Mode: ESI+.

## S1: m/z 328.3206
91.962, 4
98.984, 10
128.953, 7
164.920, 5
186.912, 4
191.209, 4
195.036, 5
205.045, 4
226.884, 5
233.780, 4
280.301, 7
298.310, 100 <C19H40NO+ (CH2O lost)>
310.317, 6
312.839, 4
Best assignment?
Tentative composition C20H42NO2+. A better scan would help confirm this. (p = 0.83). Retention time: 35.5 min.

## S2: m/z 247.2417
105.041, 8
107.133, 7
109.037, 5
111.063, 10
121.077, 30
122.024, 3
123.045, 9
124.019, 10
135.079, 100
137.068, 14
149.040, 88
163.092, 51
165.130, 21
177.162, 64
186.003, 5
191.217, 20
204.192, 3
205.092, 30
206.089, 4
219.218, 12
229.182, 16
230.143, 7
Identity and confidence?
The ion is C18H31+. A better scan would help confirm this. Some main peaks are unassigned, so the spectrum may be mixed. Retention time: 35.6 min.

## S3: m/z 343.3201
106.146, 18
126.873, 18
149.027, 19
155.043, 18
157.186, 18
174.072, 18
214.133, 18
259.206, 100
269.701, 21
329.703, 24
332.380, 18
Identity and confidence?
Tentative composition C21H43O3+. A better scan would help confirm this. Retention time: 36.0 min.

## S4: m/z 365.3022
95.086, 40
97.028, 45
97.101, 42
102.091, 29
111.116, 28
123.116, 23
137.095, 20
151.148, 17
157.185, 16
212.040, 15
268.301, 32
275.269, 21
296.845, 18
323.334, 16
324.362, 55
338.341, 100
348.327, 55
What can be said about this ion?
Tentative composition C21H42NaO3+. Another ion of the same compound would help confirm this. Some main peaks are unassigned, so the spectrum may be mixed. Retention time: 36.1 min.

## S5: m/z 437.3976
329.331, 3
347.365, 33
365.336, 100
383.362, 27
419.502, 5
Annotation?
Tentative composition C28H53O3+. A better scan would help confirm this. Some main peaks are unassigned, so the spectrum may be mixed. Retention time: 36.3 min.

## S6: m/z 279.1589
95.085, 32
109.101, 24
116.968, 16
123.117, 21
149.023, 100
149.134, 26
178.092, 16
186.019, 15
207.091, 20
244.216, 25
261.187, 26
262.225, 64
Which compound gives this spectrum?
Ion C16H23O4+, likely [M+H]+ of C16H22O4; structure open. Retention time: 36.4 min.

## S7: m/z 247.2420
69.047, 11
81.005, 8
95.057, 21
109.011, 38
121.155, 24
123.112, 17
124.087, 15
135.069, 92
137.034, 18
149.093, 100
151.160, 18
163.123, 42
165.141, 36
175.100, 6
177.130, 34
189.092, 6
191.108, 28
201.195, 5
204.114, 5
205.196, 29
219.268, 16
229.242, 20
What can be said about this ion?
The ion is C18H31+. A better scan would help confirm this. Some main peaks are unassigned, so the spectrum may be mixed. Retention time: 36.5 min.

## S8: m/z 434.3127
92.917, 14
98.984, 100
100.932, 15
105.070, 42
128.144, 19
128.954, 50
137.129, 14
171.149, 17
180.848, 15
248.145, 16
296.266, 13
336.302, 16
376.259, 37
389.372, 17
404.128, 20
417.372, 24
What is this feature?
Low-mass fragments fit 171.149 C9H19N2O+, 128.144 C8H18N+, 105.070 C8H9+. Formula: undetermined. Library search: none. Retention time: 36.5 min.

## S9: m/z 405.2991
95.085, 11 <C7H11+>
96.087, 6
109.101, 11 <C8H13+>
121.101, 9 <C9H13+>
123.117, 10 <C9H15+>
128.953, 28
149.023, 100 <C8H5O3+>
149.134, 9
254.984, 7
347.208, 6
387.325, 7
Annotation?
Tentative composition C25H41O4+. Likely class: Benzene and substituted derivatives. (p = 0.69). Retention time: 36.6 min.

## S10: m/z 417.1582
91.054, 1
117.010, 4
133.101, 1
147.021, 8 <C5H8O3P+>
147.117, 17 <C11H15+>
159.021, 1 <C6H8O3P+>
159.080, 1 <C11H11O+>
161.133, 2 <C12H17+>
165.031, 6
189.164, 2 <C14H21+>
210.992, 3 <C5H9O5P2+>
215.083, 2 <C10H16O3P+>
215.143, 4 <C15H19O+>
223.052, 5 <C11H12O3P+>
229.003, 28 <C5H11O6P2+>
271.206, 1
279.114, 3 <C15H20O3P+>
305.034, 6 <C11H15O6P2+>
361.096, 13 <C15H23O6P2+ (C4H8 lost)>
361.195, 2
417.159, 100 <C19H31O6P2+ precursor>
What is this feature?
Ion C19H31O6P2+, likely [M+H]+ of C19H30O6P2; structure open. (p = 0.81). Retention time: 37.8 min.
Possible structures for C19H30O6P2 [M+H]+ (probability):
  CC(C)(C)c1ccc(OP2OCC3(COP(O)OC3)CO2)c(C(C)(C)C)c1 0.56
  not listed 0.44

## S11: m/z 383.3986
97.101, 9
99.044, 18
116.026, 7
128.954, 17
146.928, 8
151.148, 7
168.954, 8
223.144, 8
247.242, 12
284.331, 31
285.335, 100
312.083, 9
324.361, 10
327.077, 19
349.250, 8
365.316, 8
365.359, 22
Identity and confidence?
Tentative composition C24H51N2O+. A better scan would help confirm this. Retention time: 37.9 min.

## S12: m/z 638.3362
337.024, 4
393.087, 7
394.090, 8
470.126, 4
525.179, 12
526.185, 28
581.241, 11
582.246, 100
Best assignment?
Tentative composition C33H54NO7P2+. Another ion of the same compound would help confirm this. Some main peaks are unassigned, so the spectrum may be mixed. Retention time: 38.1 min.

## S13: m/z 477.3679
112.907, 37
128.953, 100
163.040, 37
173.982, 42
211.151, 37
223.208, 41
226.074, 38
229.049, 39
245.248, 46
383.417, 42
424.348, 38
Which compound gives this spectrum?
Tentative composition C28H49N2O4+. A better scan would help confirm this. Retention time: 38.1 min.

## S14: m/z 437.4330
95.085, 45 <C7H11+>
97.101, 66 <C7H13+>
109.101, 100 <C8H13+>
111.117, 70 <C8H15+>
121.101, 6 <C9H13+>
123.117, 64 <C9H15+>
125.132, 30 <C9H17+>
127.112, 16 <C8H15O+>
135.117, 8 <C10H15+>
137.132, 44 <C10H17+>
139.148, 8 <C10H19+>
149.133, 14 <C11H17+>
151.148, 68 <C11H19+>
163.148, 7 <C12H19+>
165.164, 23 <C12H21+>
177.164, 7 <C13H21+>
179.179, 10 <C13H23+>
191.179, 19 <C14H23+>
193.195, 12 <C14H25+>
207.211, 7 <C15H27+>
337.346, 7 <C23H45O+>
365.343, 7
Identity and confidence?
Ion C29H57O2+, likely [M+H]+ of C29H56O2; structure open. (p = 0.86). Retention time: 38.1 min.

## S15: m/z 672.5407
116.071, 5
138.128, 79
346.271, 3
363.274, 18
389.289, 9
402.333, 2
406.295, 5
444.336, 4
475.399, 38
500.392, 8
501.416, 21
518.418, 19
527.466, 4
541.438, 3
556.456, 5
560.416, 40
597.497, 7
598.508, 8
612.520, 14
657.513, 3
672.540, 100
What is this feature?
Mass differences fit C2H4O2 to 612.520. Formula candidates: C38H74NO8+ 0.72. Top candidate: [M+H]+ of C38H73NO8. If C38H74NO8+: fragments: 612.520 C36H70NO6+, 560.416 C30H58NO8+, 556.456 C32H62NO6+, 527.466 C32H63O5+, 501.416 C29H57O6+, 500.392 C28H54NO6+, 475.399 C27H55O6+, 389.289 C21H41O6+, 363.274 C19H39O6+, 138.128 C9H16N+, 116.071 C5H10NO2+. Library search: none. Retention time: 38.3 min.

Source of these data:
Sample origin: Homo sapiens
Instrument: LTQ Orbitrap Velos
This injection: time: 18 hours; treatment: MERS-CoV delta16 mutant infection; material: Calu-3 2B4 cells; method: lipidomics, positive mode
Project: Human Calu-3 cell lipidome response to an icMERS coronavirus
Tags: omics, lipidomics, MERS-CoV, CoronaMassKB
